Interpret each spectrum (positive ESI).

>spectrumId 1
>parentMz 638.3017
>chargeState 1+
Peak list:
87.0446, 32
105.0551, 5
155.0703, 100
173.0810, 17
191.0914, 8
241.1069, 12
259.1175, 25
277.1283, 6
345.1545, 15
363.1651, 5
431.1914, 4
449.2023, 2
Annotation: [M+NH4]+ of C28H44O15, probably CC(O)CC(=O)OC(C)CC(=O)OC(C)CC(=O)OC(C)CC(=O)OC(C)CC(=O)OC(C)CC(=O)OC(C)CC(=O)O. RT 8.7 min.
Candidates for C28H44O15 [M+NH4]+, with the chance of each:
CC(O)CC(=O)OC(C)CC(=O)OC(C)CC(=O)OC(C)CC(=O)OC(C)CC(=O)OC(C)CC(=O)OC(C)CC(=O)O, p=75%
not listed, p=25%
Peak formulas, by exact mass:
m/z 87.0446 C4H7O2+
m/z 105.0551 C4H9O3+
m/z 155.0703 C8H11O3+
m/z 173.0810 C8H13O4+
m/z 191.0914 C8H15O5+
m/z 241.1069 C12H17O5+
m/z 259.1175 C12H19O6+
m/z 277.1283 C12H21O7+
m/z 345.1545 C16H25O8+
m/z 363.1651 C16H27O9+
m/z 431.1914 C20H31O10+

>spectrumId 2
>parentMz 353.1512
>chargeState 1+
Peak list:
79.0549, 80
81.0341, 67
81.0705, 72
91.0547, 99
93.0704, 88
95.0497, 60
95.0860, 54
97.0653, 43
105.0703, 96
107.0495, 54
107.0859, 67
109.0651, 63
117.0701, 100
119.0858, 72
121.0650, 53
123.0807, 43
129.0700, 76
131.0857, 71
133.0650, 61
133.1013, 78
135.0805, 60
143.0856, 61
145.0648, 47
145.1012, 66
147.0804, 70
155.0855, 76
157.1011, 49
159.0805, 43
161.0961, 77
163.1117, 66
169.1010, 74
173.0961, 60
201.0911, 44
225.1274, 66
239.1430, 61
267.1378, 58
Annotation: Best ion formula, uncertain: C20H26KO3+. This ion alone may not settle the call. RT 9.3 min.
Peak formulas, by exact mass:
m/z 79.0549 C6H7+
m/z 81.0341 C5H5O+
m/z 81.0705 C6H9+
m/z 91.0547 C7H7+
m/z 93.0704 C7H9+
m/z 95.0497 C6H7O+
m/z 95.0860 C7H11+
m/z 97.0653 C6H9O+
m/z 105.0703 C8H9+
m/z 107.0495 C7H7O+
m/z 107.0859 C8H11+
m/z 109.0651 C7H9O+
m/z 117.0701 C9H9+
m/z 119.0858 C9H11+
m/z 121.0650 C8H9O+
m/z 123.0807 C8H11O+
m/z 129.0700 C10H9+
m/z 131.0857 C10H11+
m/z 133.0650 C9H9O+
m/z 133.1013 C10H13+
m/z 135.0805 C9H11O+
m/z 143.0856 C11H11+
m/z 145.0648 C10H9O+
m/z 145.1012 C11H13+
m/z 147.0804 C10H11O+
m/z 155.0855 C12H11+ (C8H15KO3 lost)
m/z 157.1011 C12H13+ (C8H13KO3 lost)
m/z 159.0805 C11H11O+ (C9H15KO2 lost)
m/z 161.0961 C11H13O+ (C9H13KO2 lost)
m/z 163.1117 C11H15O+ (C9H11KO2 lost)
m/z 169.1010 C13H13+ (C7H13KO3 lost)
m/z 173.0961 C12H13O+ (C8H13KO2 lost)
m/z 201.0911 C13H13O2+ (C7H13KO lost)
m/z 225.1274 C16H17O+ (C4H9KO2 lost)
m/z 239.1430 C17H19O+ (C3H7KO2 lost)
m/z 267.1378 C18H19O2+ (C2H7KO lost)

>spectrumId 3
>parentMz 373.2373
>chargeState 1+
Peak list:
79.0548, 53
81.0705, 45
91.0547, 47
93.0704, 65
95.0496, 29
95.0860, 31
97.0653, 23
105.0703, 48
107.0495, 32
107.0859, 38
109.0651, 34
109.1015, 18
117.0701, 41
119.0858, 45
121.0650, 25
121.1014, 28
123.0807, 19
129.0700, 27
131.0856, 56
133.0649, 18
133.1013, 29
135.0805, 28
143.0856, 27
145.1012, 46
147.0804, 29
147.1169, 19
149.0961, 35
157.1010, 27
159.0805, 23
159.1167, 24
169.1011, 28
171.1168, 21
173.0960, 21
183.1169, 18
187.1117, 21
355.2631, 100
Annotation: Ion C23H33O4+, likely [M+H]+ of C23H32O4; structure open. RT 8.7 min.
Candidates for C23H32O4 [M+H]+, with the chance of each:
Prorenoate, CC12CCC(=O)C=C1C1CC1C1C2CCC2(C)C1CCC2(O)CCC(=O)O, p=16%
CCC=CCC(O)C=CC=CCC=CC=CC(C=O)CC=CCCOC=O, p=6%
not listed, p=78%
Peak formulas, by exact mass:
m/z 79.0548 C6H7+
m/z 81.0705 C6H9+
m/z 91.0547 C7H7+
m/z 93.0704 C7H9+
m/z 95.0496 C6H7O+
m/z 95.0860 C7H11+
m/z 97.0653 C6H9O+
m/z 105.0703 C8H9+
m/z 107.0495 C7H7O+
m/z 107.0859 C8H11+
m/z 109.0651 C7H9O+
m/z 109.1015 C8H13+
m/z 117.0701 C9H9+
m/z 119.0858 C9H11+
m/z 121.0650 C8H9O+
m/z 121.1014 C9H13+
m/z 123.0807 C8H11O+
m/z 129.0700 C10H9+
m/z 131.0856 C10H11+
m/z 133.0649 C9H9O+
m/z 133.1013 C10H13+
m/z 135.0805 C9H11O+
m/z 143.0856 C11H11+
m/z 145.1012 C11H13+
m/z 147.0804 C10H11O+
m/z 147.1169 C11H15+
m/z 149.0961 C10H13O+
m/z 157.1010 C12H13+
m/z 159.0805 C11H11O+
m/z 159.1167 C12H15+
m/z 169.1011 C13H13+
m/z 171.1168 C13H15+
m/z 173.0960 C12H13O+
m/z 183.1169 C14H15+ (C9H18O4 lost)
m/z 187.1117 C13H15O+ (C10H18O3 lost)

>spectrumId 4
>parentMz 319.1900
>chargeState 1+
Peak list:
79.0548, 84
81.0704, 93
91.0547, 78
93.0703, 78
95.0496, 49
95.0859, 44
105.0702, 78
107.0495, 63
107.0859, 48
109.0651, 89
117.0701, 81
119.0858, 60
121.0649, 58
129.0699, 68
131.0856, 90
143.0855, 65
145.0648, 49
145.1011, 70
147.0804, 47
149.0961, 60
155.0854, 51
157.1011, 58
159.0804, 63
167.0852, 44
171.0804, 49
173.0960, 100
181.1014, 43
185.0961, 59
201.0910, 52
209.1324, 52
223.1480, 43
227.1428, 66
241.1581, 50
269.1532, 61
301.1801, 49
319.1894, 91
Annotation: A weak lead: FA 18:6;O2 methyl ester, C19H26O4, [M+H]+. RT 9.1 min.
Peak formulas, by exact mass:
m/z 79.0548 C6H7+
m/z 81.0704 C6H9+
m/z 91.0547 C7H7+
m/z 93.0703 C7H9+
m/z 95.0496 C6H7O+
m/z 95.0859 C7H11+
m/z 105.0702 C8H9+
m/z 107.0495 C7H7O+
m/z 107.0859 C8H11+
m/z 109.0651 C7H9O+
m/z 117.0701 C9H9+
m/z 119.0858 C9H11+
m/z 121.0649 C8H9O+ (C11H18O3 lost)
m/z 129.0699 C10H9+ (C9H18O4 lost)
m/z 131.0856 C10H11+ (C9H16O4 lost)
m/z 143.0855 C11H11+ (C8H16O4 lost)
m/z 145.0648 C10H9O+ (C9H18O3 lost)
m/z 145.1011 C11H13+ (C8H14O4 lost)
m/z 147.0804 C10H11O+ (C9H16O3 lost)
m/z 149.0961 C10H13O+ (C9H14O3 lost)
m/z 155.0854 C12H11+ (C7H16O4 lost)
m/z 157.1011 C12H13+ (C7H14O4 lost)
m/z 159.0804 C11H11O+ (C8H16O3 lost)
m/z 167.0852 C13H11+ (C6H16O4 lost)
m/z 171.0804 C12H11O+ (C7H16O3 lost)
m/z 173.0960 C12H13O+ (C7H14O3 lost)
m/z 185.0961 C13H13O+ (C6H14O3 lost)
m/z 201.0910 C13H13O2+ (C6H14O2 lost)
m/z 209.1324 C16H17+ (C3H10O4 lost)
m/z 223.1480 C17H19+ (C2H8O4 lost)
m/z 227.1428 C16H19O+ (C3H8O3 lost)
m/z 241.1581 C17H21O+ (C2H6O3 lost)
m/z 269.1532 C18H21O2+ (CH6O2 lost)
m/z 301.1801 C19H25O3+ (H2O lost)
m/z 319.1894 C19H27O4+ precursor

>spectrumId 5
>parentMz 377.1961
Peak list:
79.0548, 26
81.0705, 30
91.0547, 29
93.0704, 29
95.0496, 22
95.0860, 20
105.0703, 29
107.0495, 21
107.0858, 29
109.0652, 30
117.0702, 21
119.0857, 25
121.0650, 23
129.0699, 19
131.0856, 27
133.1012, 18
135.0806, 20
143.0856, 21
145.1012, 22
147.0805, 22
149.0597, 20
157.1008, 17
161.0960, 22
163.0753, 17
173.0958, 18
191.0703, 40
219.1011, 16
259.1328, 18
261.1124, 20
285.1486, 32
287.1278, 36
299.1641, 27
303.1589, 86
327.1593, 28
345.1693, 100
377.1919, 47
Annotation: Ion C21H29O6+, likely [M+H]+ of C21H28O6; structure open. RT 8.7 min.
Peak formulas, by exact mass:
m/z 79.0548 C6H7+
m/z 81.0705 C6H9+
m/z 91.0547 C7H7+
m/z 93.0704 C7H9+
m/z 95.0496 C6H7O+
m/z 95.0860 C7H11+
m/z 105.0703 C8H9+
m/z 107.0495 C7H7O+
m/z 107.0858 C8H11+
m/z 109.0652 C7H9O+
m/z 117.0702 C9H9+
m/z 119.0857 C9H11+
m/z 121.0650 C8H9O+
m/z 129.0699 C10H9+
m/z 131.0856 C10H11+
m/z 133.1012 C10H13+
m/z 135.0806 C9H11O+
m/z 143.0856 C11H11+
m/z 145.1012 C11H13+
m/z 147.0805 C10H11O+
m/z 149.0597 C9H9O2+
m/z 157.1008 C12H13+
m/z 161.0960 C11H13O+
m/z 163.0753 C10H11O2+
m/z 173.0958 C12H13O+
m/z 191.0703 C11H11O3+ (C10H18O3 lost)
m/z 219.1011 C13H15O3+ (C8H14O3 lost)
m/z 259.1328 C16H19O3+ (C5H10O3 lost)
m/z 261.1124 C15H17O4+ (C6H12O2 lost)
m/z 285.1486 C18H21O3+ (C3H8O3 lost)
m/z 287.1278 C17H19O4+ (C4H10O2 lost)
m/z 299.1641 C19H23O3+ (C2H6O3 lost)
m/z 303.1589 C18H23O4+ (C3H6O2 lost)
m/z 327.1593 C20H23O4+ (CH6O2 lost)
m/z 345.1693 C20H25O5+ (CH4O lost)
m/z 377.1919 C21H29O6+ precursor

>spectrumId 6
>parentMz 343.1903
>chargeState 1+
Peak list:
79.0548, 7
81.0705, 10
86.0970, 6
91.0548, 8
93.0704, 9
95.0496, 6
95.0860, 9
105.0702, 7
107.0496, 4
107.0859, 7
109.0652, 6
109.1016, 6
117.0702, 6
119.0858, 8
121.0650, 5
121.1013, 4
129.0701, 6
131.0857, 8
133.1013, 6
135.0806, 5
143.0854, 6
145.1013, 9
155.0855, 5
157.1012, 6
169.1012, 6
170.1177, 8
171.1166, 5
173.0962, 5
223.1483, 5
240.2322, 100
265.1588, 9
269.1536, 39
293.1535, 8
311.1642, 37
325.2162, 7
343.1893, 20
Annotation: Best ion formula, uncertain: C21H27O4+. Much of the strong signal is not assigned to this ion. RT 8.7 min.

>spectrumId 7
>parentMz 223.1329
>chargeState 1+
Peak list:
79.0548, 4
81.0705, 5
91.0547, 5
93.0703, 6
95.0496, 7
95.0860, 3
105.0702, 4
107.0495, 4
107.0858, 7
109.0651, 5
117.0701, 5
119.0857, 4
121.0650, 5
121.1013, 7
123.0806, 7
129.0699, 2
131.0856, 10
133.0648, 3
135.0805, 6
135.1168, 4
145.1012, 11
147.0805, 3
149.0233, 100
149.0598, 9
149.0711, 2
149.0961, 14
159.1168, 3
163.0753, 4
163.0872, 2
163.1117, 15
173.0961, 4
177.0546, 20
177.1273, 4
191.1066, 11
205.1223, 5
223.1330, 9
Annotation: Ion C13H19O3+, likely [M+H]+ of C13H18O3; structure open. Much of the strong signal is not assigned to this ion. RT 8.9 min.

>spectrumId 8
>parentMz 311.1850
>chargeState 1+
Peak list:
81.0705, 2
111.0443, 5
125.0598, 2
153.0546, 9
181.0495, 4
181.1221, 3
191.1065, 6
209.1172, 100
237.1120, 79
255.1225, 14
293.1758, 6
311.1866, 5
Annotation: Ion C17H27O5+, likely [M+H]+ of C17H26O5; structure open. RT 9.2 min.
Peak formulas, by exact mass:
m/z 111.0443 C6H7O2+
m/z 153.0546 C8H9O3+ (C9H18O2 lost)
m/z 181.0495 C9H9O4+ (C8H18O lost)
m/z 191.1065 C12H15O2+ (C5H12O3 lost)
m/z 209.1172 C12H17O3+ (C5H10O2 lost)
m/z 237.1120 C13H17O4+ (C4H10O lost)
m/z 255.1225 C13H19O5+ (C4H8 lost)
m/z 293.1758 C17H25O4+ (H2O lost)
m/z 311.1866 C17H27O5+ precursor

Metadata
Source given for the study: environmental samples
MS platform: Q Exactive
Material: seawater dissolved organic matter
Method: positive mode
Extract: PPL solid-phase extraction
Project: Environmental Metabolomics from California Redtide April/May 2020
